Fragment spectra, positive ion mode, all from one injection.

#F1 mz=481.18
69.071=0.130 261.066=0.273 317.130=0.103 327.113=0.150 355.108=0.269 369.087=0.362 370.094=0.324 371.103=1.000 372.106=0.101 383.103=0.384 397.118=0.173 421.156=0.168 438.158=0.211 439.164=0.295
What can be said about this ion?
No formula scored well. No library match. tR 2739 s.

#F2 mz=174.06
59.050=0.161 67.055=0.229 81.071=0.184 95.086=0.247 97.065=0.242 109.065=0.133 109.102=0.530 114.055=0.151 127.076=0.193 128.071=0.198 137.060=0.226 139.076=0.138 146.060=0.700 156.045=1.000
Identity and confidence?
Small ions: 128.071 C6H10NO2+, 127.076 C7H11O2+, 114.055 C5H8NO2+, 109.065 C7H9O+, 97.065 C6H9O+, 95.086 C7H11+. No formula scored well. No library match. tR 2759 s.

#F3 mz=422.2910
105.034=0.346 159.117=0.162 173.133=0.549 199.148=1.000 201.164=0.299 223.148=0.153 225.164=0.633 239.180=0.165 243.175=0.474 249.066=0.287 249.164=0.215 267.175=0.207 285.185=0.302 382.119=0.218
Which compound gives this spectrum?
Small ions: 173.133 C13H17+, 159.117 C12H15+. No formula scored well. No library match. tR 2692 s.

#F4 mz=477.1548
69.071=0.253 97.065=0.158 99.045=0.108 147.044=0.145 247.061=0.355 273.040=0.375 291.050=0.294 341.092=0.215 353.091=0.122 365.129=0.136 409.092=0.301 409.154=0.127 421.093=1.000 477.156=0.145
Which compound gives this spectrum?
Small ions: 99.045 C5H7O2+, 97.065 C6H9O+. No formula scored well. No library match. tR 2697 s.

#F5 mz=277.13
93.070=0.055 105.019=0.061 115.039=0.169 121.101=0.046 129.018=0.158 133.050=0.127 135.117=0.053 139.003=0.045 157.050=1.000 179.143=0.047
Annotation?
Small ions: 157.050 C7H9O4+, 135.117 C10H15+, 133.050 C5H9O4+, 129.018 C5H5O4+, 115.039 C5H7O3+, 105.019 C3H5O4+, 93.070 C7H9+. No formula scored well. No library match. tR 2740 s.

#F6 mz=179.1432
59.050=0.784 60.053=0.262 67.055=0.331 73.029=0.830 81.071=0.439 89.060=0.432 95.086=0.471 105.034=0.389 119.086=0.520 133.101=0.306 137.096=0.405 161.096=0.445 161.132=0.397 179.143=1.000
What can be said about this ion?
Small ions: 161.132 C12H17+, 137.096 C9H13O+, 133.101 C10H13+, 119.086 C9H11+, 95.086 C7H11+. No formula scored well. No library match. tR 2739 s.

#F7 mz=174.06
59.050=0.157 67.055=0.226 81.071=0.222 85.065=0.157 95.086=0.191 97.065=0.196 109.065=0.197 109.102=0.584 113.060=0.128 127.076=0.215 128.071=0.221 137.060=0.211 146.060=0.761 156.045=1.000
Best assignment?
Small ions: 128.071 C6H10NO2+, 127.076 C7H11O2+, 113.060 C6H9O2+, 109.065 C7H9O+, 97.065 C6H9O+, 95.086 C7H11+. No formula scored well. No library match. tR 2730 s.

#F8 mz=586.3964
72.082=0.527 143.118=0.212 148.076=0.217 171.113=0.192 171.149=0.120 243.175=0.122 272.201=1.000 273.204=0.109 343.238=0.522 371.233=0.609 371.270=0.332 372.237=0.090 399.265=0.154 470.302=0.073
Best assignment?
Small ions: 171.149 C9H19N2O+, 171.113 C8H15N2O2+, 143.118 C7H15N2O+. No formula scored well. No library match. tR 2735 s.

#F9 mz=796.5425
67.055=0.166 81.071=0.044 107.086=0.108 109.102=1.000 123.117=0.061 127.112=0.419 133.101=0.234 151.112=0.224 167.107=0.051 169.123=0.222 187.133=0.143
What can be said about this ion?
Small ions: 169.123 C10H17O2+, 151.112 C10H15O+, 133.101 C10H13+, 127.112 C8H15O+, 123.117 C9H15+, 109.102 C8H13+, 107.086 C8H11+. No formula scored well. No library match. tR 2730 s.

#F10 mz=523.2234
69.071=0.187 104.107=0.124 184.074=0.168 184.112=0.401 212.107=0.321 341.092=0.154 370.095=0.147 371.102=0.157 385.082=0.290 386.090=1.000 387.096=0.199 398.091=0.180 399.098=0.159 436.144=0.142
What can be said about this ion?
Small ions: 104.107 C5H14NO+. No formula scored well. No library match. tR 2737 s.

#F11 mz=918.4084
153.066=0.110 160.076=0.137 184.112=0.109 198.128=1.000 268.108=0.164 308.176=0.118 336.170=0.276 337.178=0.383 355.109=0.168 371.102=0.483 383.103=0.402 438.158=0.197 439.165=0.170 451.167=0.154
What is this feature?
Small ions: 153.066 C7H9N2O2+. No formula scored well. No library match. tR 2696 s.

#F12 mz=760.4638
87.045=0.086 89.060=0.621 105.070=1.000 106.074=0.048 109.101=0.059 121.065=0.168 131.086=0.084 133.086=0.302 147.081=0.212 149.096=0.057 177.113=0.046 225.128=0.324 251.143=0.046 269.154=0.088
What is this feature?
Small ions: 149.096 C10H13O+, 133.086 C6H13O3+, 131.086 C10H11+, 121.065 C8H9O+, 109.101 C8H13+, 105.070 C8H9+, 89.060 C4H9O2+. No formula scored well. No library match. tR 2704 s.

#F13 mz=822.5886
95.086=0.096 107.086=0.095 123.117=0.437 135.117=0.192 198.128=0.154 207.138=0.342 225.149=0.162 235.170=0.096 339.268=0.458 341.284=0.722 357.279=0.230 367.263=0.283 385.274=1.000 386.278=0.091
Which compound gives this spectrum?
Small ions: 135.117 C10H15+, 123.117 C9H15+, 107.086 C8H11+, 95.086 C7H11+. No formula scored well. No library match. tR 2707 s.

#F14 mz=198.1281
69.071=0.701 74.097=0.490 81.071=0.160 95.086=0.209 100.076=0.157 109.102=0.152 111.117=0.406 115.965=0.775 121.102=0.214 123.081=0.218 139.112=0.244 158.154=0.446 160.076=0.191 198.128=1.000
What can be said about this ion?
No formula scored well. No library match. tR 2723 s.

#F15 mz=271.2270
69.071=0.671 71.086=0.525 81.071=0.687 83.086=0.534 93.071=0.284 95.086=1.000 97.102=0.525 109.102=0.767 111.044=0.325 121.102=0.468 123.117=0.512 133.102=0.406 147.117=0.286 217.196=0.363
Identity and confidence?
Small ions: 123.117 C9H15+, 109.102 C8H13+, 97.102 C7H13+, 95.086 C7H11+. No formula scored well. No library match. tR 2717 s.

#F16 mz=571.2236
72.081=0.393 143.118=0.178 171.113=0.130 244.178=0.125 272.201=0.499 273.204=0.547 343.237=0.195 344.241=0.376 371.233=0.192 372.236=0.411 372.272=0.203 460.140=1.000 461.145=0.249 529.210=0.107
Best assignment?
Small ions: 171.113 C8H15N2O2+, 143.118 C7H15N2O+. No formula scored well. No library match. tR 2729 s.

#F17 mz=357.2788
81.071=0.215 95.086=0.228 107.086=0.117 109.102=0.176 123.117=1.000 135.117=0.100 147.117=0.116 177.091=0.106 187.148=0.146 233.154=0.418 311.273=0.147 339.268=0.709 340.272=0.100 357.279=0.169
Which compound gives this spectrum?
Small ions: 147.117 C11H15+, 135.117 C10H15+, 123.117 C9H15+, 109.102 C8H13+, 107.086 C8H11+, 95.086 C7H11+. No formula scored well. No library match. tR 2708 s.

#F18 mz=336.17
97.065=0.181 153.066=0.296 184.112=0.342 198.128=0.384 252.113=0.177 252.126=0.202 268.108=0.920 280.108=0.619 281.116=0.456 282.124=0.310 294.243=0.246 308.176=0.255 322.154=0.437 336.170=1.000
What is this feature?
Small ions: 153.066 C7H9N2O2+, 97.065 C6H9O+. No formula scored well. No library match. tR 2710 s.

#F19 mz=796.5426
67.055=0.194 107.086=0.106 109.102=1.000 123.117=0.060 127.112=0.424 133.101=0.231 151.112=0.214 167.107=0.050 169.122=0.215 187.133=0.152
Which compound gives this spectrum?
Small ions: 169.122 C10H17O2+, 151.112 C10H15O+, 133.101 C10H13+, 127.112 C8H15O+, 123.117 C9H15+, 109.102 C8H13+, 107.086 C8H11+. No formula scored well. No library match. tR 2751 s.

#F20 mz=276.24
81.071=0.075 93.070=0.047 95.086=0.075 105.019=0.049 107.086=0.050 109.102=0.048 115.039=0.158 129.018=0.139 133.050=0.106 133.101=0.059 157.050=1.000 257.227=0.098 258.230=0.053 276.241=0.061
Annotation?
Small ions: 95.086 C7H11+. No formula scored well. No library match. tR 2766 s.

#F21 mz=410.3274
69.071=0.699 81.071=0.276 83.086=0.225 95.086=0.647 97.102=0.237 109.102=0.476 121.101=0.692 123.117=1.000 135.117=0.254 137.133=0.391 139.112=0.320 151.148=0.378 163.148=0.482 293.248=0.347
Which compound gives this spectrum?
Small ions: 163.148 C12H19+, 151.148 C11H19+, 139.112 C9H15O+, 137.133 C10H17+, 135.117 C10H15+, 123.117 C9H15+, 121.101 C9H13+, 109.102 C8H13+, 97.102 C7H13+, 95.086 C7H11+. No formula scored well. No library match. tR 2762 s.

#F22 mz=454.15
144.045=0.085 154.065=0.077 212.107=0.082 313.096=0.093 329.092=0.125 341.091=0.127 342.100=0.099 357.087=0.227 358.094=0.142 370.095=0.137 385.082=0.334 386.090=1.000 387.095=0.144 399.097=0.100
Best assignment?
Reads as metal adduct ion. Estimated probability 0.52. tR 2697 s.

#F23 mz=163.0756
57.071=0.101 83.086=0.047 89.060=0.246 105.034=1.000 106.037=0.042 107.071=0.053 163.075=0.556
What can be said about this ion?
No formula scored well. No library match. tR 2762 s.

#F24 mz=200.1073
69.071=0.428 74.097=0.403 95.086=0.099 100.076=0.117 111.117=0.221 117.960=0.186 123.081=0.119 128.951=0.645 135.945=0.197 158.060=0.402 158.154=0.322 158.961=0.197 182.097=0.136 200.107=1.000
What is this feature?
Small ions: 158.060 C10H8NO+. No formula scored well. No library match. tR 2767 s.

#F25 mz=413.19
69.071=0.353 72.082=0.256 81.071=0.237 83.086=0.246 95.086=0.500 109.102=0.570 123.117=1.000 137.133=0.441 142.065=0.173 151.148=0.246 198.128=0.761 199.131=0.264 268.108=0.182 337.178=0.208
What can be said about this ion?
Small ions: 151.148 C11H19+, 142.065 C10H8N+, 137.133 C10H17+, 123.117 C9H15+, 109.102 C8H13+, 95.086 C7H11+. No formula scored well. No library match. tR 2714 s.

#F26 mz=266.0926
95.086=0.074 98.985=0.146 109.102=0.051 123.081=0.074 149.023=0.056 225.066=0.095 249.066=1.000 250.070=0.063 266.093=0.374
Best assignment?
Small ions: 123.081 C8H11O+. No formula scored well. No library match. tR 2714 s.

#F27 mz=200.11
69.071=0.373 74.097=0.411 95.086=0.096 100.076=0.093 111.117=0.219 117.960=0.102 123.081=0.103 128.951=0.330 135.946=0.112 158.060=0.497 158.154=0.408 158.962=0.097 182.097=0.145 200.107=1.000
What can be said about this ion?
Small ions: 123.081 C8H11O+, 111.117 C8H15+, 100.076 C5H10NO+, 95.086 C7H11+. No formula scored well. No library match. tR 2696 s.

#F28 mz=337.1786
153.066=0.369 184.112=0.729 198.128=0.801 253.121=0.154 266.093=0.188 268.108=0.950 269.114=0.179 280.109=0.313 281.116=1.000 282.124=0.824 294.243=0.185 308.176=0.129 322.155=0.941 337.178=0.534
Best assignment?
No formula scored well. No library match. tR 2704 s.

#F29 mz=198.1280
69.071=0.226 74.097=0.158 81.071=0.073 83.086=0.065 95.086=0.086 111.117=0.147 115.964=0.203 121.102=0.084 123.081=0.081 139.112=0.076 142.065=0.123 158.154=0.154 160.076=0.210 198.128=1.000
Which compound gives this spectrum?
Small ions: 142.065 C10H8N+. No formula scored well. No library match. tR 2699 s.

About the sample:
Organism: Aspergillus terreus
Mass spectrometer: Q Exactive
Title: FAC-MS A terreus
Keywords: FAC-MS
